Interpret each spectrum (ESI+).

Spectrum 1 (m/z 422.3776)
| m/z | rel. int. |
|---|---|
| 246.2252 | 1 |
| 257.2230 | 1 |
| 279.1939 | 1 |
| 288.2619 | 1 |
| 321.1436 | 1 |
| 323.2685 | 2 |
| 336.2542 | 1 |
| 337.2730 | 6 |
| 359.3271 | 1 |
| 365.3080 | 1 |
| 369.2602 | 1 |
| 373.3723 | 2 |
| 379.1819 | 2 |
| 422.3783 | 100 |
Ion formula probably C30H48N+. A better scan would help confirm this. Elutes at 628 s.

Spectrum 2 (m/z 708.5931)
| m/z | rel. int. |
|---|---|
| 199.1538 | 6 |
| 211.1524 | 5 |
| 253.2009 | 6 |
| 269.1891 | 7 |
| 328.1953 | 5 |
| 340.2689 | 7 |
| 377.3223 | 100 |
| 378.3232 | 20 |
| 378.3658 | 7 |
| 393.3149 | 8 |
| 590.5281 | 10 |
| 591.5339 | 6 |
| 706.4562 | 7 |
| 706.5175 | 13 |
Ion formula probably C46H78NO4+. A better scan would help confirm this. Elutes at 629 s.

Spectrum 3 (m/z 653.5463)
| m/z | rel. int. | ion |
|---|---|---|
| 190.1251 | 7 |  |
| 192.1371 | 14 |  |
| 193.1440 | 3 |  |
| 216.1066 | 5 |  |
| 218.1172 | 11 | C13H16NO2+ |
| 220.0984 | 11 |  |
| 236.1275 | 10 | C13H18NO3+ |
| 262.1064 | 28 | C14H16NO4+ |
| 264.1227 | 100 | C14H18NO4+ |
| 265.1258 | 9 |  |
| 266.1296 | 5 |  |
| 280.1167 | 11 | C14H18NO5+ |
| 282.1340 | 20 | C14H20NO5+ |
| 544.3589 | 13 |  |
Ion formula probably C38H73N2O6+. Another ion of the same compound would help confirm this. Estimated probability 0.60. Elutes at 630 s.

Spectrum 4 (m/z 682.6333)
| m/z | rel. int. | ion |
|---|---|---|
| 245.2256 | 12 | C18H29+ |
| 262.2525 | 90 | C18H32N+ |
| 263.2404 | 23 |  |
| 268.2620 | 12 | C17H34NO+ |
| 280.2634 | 86 | C18H34NO+ |
| 281.2640 | 17 |  |
| 298.2732 | 100 | C18H36NO2+ |
| 316.2886 | 16 |  |
| 366.3703 | 11 |  |
| 495.2618 | 14 |  |
| 646.6167 | 51 |  |
| 664.6292 | 82 |  |
| 665.6315 | 27 |  |
| 666.6293 | 18 |  |
C42H84NO5+; most likely C42H83NO5 as [M+H]+. No structure assigned. A better scan would help confirm this. Estimated probability 0.79. Elutes at 631 s.

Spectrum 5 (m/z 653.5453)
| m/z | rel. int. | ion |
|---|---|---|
| 190.1246 | 6 |  |
| 192.1383 | 17 | C12H18NO+ |
| 193.1409 | 3 |  |
| 218.1189 | 6 |  |
| 220.0946 | 3 |  |
| 225.0778 | 3 |  |
| 236.1286 | 15 | C13H18NO3+ |
| 238.1467 | 5 |  |
| 254.1372 | 3 |  |
| 262.1058 | 8 |  |
| 264.1232 | 100 | C14H18NO4+ |
| 265.1256 | 13 |  |
| 282.1336 | 19 | C14H20NO5+ |
| 283.1370 | 8 |  |
Ion formula probably C38H73N2O6+. Another ion of the same compound would help confirm this. Estimated probability 0.74. Elutes at 632 s.

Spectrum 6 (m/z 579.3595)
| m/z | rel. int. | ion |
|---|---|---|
| 187.0804 | 8 |  |
| 207.1734 | 9 | C14H23O+ |
| 271.1910 | 10 |  |
| 272.2112 | 10 |  |
| 299.3066 | 8 |  |
| 327.0782 | 100 | C18H16O4P+ |
| 328.0839 | 14 |  |
| 335.0890 | 10 |  |
| 427.4032 | 9 |  |
| 453.2173 | 67 | C27H34O4P+ |
| 454.2240 | 37 |  |
| 456.2219 | 9 |  |
| 577.4485 | 48 |  |
| 579.3568 | 17 | C36H52O4P+ (precursor) |
Ion formula probably C36H52O4P+. Estimated probability 0.79. Elutes at 633 s.
Chance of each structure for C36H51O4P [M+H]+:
bis(2-nonylphenyl) phenyl phosphate, CCCCCCCCCc1ccccc1OP(=O)(Oc1ccccc1)Oc1ccccc1CCCCCCCCC, p=0.20
bis(4-nonylphenyl) phenyl phosphate, CCCCCCCCCc1ccc(OP(=O)(Oc2ccccc2)Oc2ccc(CCCCCCCCC)cc2)cc1, p=0.11
something else, p=0.69

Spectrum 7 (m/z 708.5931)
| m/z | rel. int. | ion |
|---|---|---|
| 178.0831 | 5 |  |
| 190.1299 | 6 |  |
| 197.1358 | 8 |  |
| 281.2242 | 6 |  |
| 365.3157 | 6 |  |
| 377.3212 | 100 | C28H41+ |
| 378.3303 | 28 |  |
| 394.3210 | 6 |  |
| 550.4387 | 5 |  |
| 551.4123 | 5 |  |
| 594.4052 | 8 |  |
| 705.6203 | 15 |  |
| 706.5341 | 11 |  |
| 706.7131 | 5 |  |
Ion formula probably C46H78NO4+. A better scan would help confirm this. Estimated probability 0.74. Elutes at 634 s.

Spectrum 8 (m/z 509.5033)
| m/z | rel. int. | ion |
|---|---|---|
| 207.1184 | 6 |  |
| 233.1176 | 3 |  |
| 247.2029 | 3 |  |
| 253.2677 | 12 |  |
| 254.2468 | 91 | C16H32NO+ |
| 255.2505 | 22 |  |
| 271.2757 | 10 |  |
| 281.2937 | 10 | C18H37N2+ |
| 282.2789 | 100 | C18H36NO+ |
| 283.2797 | 22 |  |
| 284.2837 | 8 |  |
| 299.3035 | 6 |  |
| 310.3141 | 8 |  |
| 386.1577 | 4 |  |
Ion formula probably C32H65N2O2+. A better scan would help confirm this. Estimated probability 0.73. Elutes at 637 s.

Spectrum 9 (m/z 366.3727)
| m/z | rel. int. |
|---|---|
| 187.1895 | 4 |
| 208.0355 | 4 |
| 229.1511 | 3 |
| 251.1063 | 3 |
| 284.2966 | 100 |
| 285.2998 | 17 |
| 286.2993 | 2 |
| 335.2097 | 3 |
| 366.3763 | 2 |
Ion formula C24H48NO+; adduct and structure open. A better scan would help confirm this. Elutes at 638 s.

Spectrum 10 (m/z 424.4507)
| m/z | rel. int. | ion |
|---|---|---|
| 174.9859 | 2 |  |
| 209.9767 | 3 |  |
| 214.2157 | 2 |  |
| 256.2634 | 100 | C16H34NO+ |
| 257.2671 | 35 |  |
| 270.2818 | 3 |  |
| 322.1484 | 2 |  |
| 336.2674 | 8 |  |
| 340.3643 | 3 |  |
| 376.3017 | 3 |  |
| 422.3775 | 44 |  |
| 422.4316 | 3 |  |
Tentatively N-dodecylhexadecanamide, CCCCCCCCCCCCCCCC(=O)NCCCCCCCCCCCC or a related isomer (C28H57NO, [M+H]+). A better scan would help confirm this. Estimated probability 0.66. Elutes at 641 s.
Chance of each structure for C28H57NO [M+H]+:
N-dodecylhexadecanamide, CCCCCCCCCCCCCCCC(=O)NCCCCCCCCCCCC, p=0.66
something else, p=0.34

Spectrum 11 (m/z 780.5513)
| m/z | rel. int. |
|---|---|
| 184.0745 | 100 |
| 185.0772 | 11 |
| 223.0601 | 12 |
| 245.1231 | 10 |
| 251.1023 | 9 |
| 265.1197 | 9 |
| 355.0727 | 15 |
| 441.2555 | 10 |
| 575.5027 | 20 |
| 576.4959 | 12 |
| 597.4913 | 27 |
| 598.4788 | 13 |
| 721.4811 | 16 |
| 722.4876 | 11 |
Ion formula probably C44H79NO8P+. Elutes at 641 s.

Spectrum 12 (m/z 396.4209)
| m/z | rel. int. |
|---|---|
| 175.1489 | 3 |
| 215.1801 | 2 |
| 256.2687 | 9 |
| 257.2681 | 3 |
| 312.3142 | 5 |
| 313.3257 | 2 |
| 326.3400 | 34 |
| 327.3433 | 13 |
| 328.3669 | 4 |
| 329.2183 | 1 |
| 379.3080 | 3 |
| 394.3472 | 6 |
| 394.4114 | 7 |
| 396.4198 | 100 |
Ion formula probably C26H54NO+. A better scan would help confirm this. Elutes at 641 s.

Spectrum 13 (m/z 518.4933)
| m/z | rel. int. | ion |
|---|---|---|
| 182.1906 | 12 | C12H24N+ |
| 183.1899 | 3 |  |
| 196.1667 | 2 |  |
| 252.2327 | 14 | C16H30NO+ |
| 253.2341 | 4 |  |
| 294.3120 | 2 |  |
| 312.3269 | 100 | C20H42NO+ |
| 313.3275 | 18 |  |
| 395.3937 | 3 |  |
| 448.4506 | 71 | C30H58NO+ loss of C4H6O |
| 449.4547 | 28 |  |
| 450.4573 | 4 |  |
| 500.4868 | 2 |  |
| 518.4889 | 7 | C34H64NO2+ (precursor) |
Ion formula probably C34H64NO2+. A better scan would help confirm this. Estimated probability 0.80. Elutes at 642 s.

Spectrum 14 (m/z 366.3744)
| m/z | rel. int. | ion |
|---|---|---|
| 265.2525 | 6 | C18H33O+ |
| 284.2949 | 100 | C18H38NO+ loss of C6H10 |
| 285.3025 | 12 |  |
| 286.3001 | 5 |  |
| 305.0845 | 3 |  |
| 307.1555 | 5 |  |
| 323.9542 | 6 |  |
| 338.2589 | 5 |  |
| 364.1675 | 3 |  |
| 364.2796 | 6 |  |
| 366.3758 | 11 | C24H48NO+ (precursor) |
C24H48NO+; most likely C24H47NO as [M+H]+. No structure assigned. Estimated probability 0.88. Elutes at 643 s.
Chance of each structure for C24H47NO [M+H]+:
N-cyclohexyloctadecanamide, CCCCCCCCCCCCCCCCCC(=O)NC1CCCCC1, p=0.29
something else, p=0.71

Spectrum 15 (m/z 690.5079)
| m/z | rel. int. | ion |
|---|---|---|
| 239.2389 | 11 |  |
| 266.1920 | 9 |  |
| 309.0882 | 16 | C15H18O5P+ |
| 395.3878 | 9 | C26H51O2+ |
| 417.3126 | 11 | C23H46O4P+ |
| 521.3436 | 9 |  |
| 575.5035 | 100 |  |
| 576.5043 | 30 |  |
| 577.5194 | 9 |  |
| 589.5208 | 9 |  |
| 629.9761 | 9 |  |
| 631.4844 | 12 |  |
| 650.4032 | 11 |  |
| 687.5573 | 22 |  |
Ion formula probably C37H73NO8P+. Class: Glycerophospholipids. Estimated probability 0.83. Elutes at 643 s.

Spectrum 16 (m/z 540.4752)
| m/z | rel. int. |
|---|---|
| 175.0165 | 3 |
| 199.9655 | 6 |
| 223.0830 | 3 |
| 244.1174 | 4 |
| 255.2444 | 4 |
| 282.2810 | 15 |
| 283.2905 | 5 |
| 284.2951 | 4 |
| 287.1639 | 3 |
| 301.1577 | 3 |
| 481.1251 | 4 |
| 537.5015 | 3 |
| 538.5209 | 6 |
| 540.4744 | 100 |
Ion formula probably C34H63NNaO2+. Another ion of the same compound would help confirm this. Elutes at 644 s.

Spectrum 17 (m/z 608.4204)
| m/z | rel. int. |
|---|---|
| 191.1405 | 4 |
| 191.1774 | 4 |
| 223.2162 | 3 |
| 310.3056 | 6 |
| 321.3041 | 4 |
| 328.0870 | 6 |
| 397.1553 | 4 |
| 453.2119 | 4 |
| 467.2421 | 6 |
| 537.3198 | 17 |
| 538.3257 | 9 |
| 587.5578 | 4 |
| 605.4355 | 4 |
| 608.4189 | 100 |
Ion formula probably C36H60NNaO3P+. Another ion of the same compound would help confirm this. Elutes at 645 s.

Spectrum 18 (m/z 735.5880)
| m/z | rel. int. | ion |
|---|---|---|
| 206.1229 | 12 |  |
| 279.1331 | 20 | C14H19N2O4+ |
| 363.2707 | 15 |  |
| 364.2666 | 12 |  |
| 391.2609 | 100 | C27H35O2+ |
| 392.2662 | 30 |  |
| 409.2690 | 23 | C22H37N2O5+ |
| 493.3959 | 16 |  |
| 521.3983 | 63 |  |
| 539.4082 | 12 |  |
| 651.5295 | 19 | C38H71N2O6+ loss of C5H8O |
| 652.4434 | 15 |  |
| 733.4234 | 19 |  |
| 735.5838 | 17 | C43H79N2O7+ (precursor) |
Ion formula probably C43H79N2O7+. Estimated probability 0.59. Elutes at 646 s.

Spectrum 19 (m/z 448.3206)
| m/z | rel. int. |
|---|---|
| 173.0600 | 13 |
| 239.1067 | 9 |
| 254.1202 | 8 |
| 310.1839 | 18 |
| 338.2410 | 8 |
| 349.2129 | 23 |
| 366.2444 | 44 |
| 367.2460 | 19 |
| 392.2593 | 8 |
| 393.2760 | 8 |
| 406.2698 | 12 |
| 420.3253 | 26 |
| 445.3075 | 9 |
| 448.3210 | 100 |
Precursor loses CO to 420.3253, C4H8 to 392.2593. Elutes at 649 s.

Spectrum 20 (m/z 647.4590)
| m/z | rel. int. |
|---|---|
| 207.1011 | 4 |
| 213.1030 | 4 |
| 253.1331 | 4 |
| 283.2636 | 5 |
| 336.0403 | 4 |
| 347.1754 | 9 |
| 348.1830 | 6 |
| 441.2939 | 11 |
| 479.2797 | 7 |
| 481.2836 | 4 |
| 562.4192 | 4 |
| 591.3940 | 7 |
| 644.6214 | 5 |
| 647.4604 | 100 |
Ion formula probably C42H64O3P+. A better scan would help confirm this. Elutes at 655 s.

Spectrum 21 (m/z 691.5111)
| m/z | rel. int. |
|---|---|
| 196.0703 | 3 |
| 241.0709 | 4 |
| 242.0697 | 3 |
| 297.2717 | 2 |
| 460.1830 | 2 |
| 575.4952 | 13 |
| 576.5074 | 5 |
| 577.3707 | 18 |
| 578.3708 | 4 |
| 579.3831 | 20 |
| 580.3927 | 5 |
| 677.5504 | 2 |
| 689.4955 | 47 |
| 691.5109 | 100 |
Ion formula probably C39H72NaO8+. Another ion of the same compound would help confirm this. Elutes at 659 s.

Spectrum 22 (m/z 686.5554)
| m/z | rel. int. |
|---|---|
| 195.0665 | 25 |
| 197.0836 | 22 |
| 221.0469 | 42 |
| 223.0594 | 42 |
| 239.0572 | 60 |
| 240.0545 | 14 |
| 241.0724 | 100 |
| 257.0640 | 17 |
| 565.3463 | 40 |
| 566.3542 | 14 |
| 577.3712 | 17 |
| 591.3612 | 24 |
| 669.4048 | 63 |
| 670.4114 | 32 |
Ion formula probably C39H76NO8+. A better scan would help confirm this. Elutes at 659 s.

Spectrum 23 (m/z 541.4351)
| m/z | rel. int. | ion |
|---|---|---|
| 175.0178 | 26 |  |
| 183.0126 | 11 |  |
| 187.1124 | 10 |  |
| 261.1217 | 90 | C10H23NaO4P+ |
| 262.1220 | 12 |  |
| 275.1416 | 11 |  |
| 395.2709 | 9 |  |
| 401.2772 | 92 | C20H43NaO4P+ |
| 402.2717 | 23 |  |
| 403.2829 | 12 |  |
| 419.3105 | 9 |  |
| 538.5756 | 9 |  |
| 539.4351 | 18 |  |
| 541.4377 | 100 | C30H63NaO4P+ (precursor) |
Ion formula probably C30H63NaO4P+. Estimated probability 0.57. Elutes at 666 s.

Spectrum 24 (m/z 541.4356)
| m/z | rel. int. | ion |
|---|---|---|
| 175.0224 | 3 |  |
| 176.0235 | 4 |  |
| 210.0838 | 3 |  |
| 211.1350 | 3 |  |
| 215.1761 | 3 |  |
| 259.0178 | 3 |  |
| 261.1223 | 22 | C10H23NaO4P+ |
| 262.1223 | 6 |  |
| 401.2794 | 100 | C20H43NaO4P+ |
| 402.2873 | 15 |  |
| 459.2888 | 3 |  |
| 507.4992 | 3 |  |
| 539.4135 | 5 |  |
| 541.4366 | 92 | C30H63NaO4P+ (precursor) |
Ion formula probably C30H63NaO4P+. A better scan would help confirm this. Estimated probability 0.69. Elutes at 669 s.

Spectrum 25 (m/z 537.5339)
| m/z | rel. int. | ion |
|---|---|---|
| 255.0051 | 2 |  |
| 281.2944 | 11 | C18H37N2+ |
| 282.2789 | 100 | C18H36NO+ |
| 283.2805 | 24 |  |
| 299.3104 | 13 |  |
| 300.3113 | 4 |  |
| 309.3275 | 3 |  |
Tentatively N-[2-(hexadecanoylamino)ethyl]hexadecanamide, CCCCCCCCCCCCCCCC(=O)NCCNC(=O)CCCCCCCCCCCCCCC or a related isomer (C34H68N2O2, [M+H]+). A better scan would help confirm this. Estimated probability 0.70. Elutes at 679 s.
Chance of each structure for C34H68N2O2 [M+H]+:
N-[2-(hexadecanoylamino)ethyl]hexadecanamide, CCCCCCCCCCCCCCCC(=O)NCCNC(=O)CCCCCCCCCCCCCCC, p=0.70
something else, p=0.30

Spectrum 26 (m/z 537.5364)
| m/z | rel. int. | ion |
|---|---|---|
| 254.2467 | 3 |  |
| 281.2952 | 18 | C18H37N2+ |
| 282.2798 | 100 | C18H36NO+ |
| 283.2836 | 18 |  |
| 299.3052 | 13 | C18H39N2O+ |
| 300.3093 | 3 |  |
Tentatively N-[2-(hexadecanoylamino)ethyl]hexadecanamide, CCCCCCCCCCCCCCCC(=O)NCCNC(=O)CCCCCCCCCCCCCCC or a related isomer (C34H68N2O2, [M+H]+). Class: Fatty Acyls. Estimated probability 0.68. Elutes at 682 s.
Chance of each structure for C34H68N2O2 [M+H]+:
N-[2-(hexadecanoylamino)ethyl]hexadecanamide, CCCCCCCCCCCCCCCC(=O)NCCNC(=O)CCCCCCCCCCCCCCC, p=0.68
something else, p=0.32

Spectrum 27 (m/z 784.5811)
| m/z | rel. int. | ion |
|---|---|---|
| 184.0750 | 100 | C12H10NO+ |
| 185.0764 | 28 |  |
| 186.0768 | 8 |  |
| 204.1851 | 10 |  |
| 255.1599 | 7 | C14H23O4+ |
| 496.2589 | 9 |  |
| 598.4894 | 9 |  |
| 715.5740 | 12 |  |
| 721.5718 | 7 |  |
| 722.4872 | 7 |  |
| 727.5332 | 8 |  |
| 765.4962 | 7 |  |
| 781.5367 | 9 |  |
| 781.6512 | 11 |  |
Likely the lipid PC 36:3 (C44H82NO8P, [M+H]+). Estimated probability 0.74. Elutes at 691 s.

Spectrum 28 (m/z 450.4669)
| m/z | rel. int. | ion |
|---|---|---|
| 190.0166 | 3 |  |
| 203.1021 | 4 |  |
| 256.2635 | 3 |  |
| 293.9468 | 4 |  |
| 368.2531 | 3 |  |
| 368.3881 | 100 | C24H50NO+ loss of C6H10 |
| 369.3895 | 15 |  |
| 369.4475 | 3 |  |
| 370.8251 | 4 |  |
| 371.7340 | 3 |  |
| 387.4043 | 3 |  |
| 411.0362 | 4 |  |
| 448.3903 | 4 |  |
| 450.4636 | 21 | C30H60NO+ (precursor) |
C30H60NO+; most likely C30H59NO as [M+H]+. No structure assigned. Class: Fatty Acyls. A better scan would help confirm this. Estimated probability 0.75. Elutes at 693 s.

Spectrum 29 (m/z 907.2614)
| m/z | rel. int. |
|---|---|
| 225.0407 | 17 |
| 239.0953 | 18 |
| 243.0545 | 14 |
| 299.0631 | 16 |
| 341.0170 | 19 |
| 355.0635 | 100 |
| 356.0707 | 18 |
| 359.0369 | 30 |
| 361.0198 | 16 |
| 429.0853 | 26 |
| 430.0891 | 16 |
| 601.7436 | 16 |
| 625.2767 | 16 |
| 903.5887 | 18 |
Likely siloxane background ion. A better scan would help confirm this. Estimated probability 0.93. Elutes at 693 s.

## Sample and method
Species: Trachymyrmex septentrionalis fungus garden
Instrument: maXis
Run details: extract: dichloromethane/methanol; material: fungus garden; method: C18 reversed phase, ESI, maXis Q-TOF
Title: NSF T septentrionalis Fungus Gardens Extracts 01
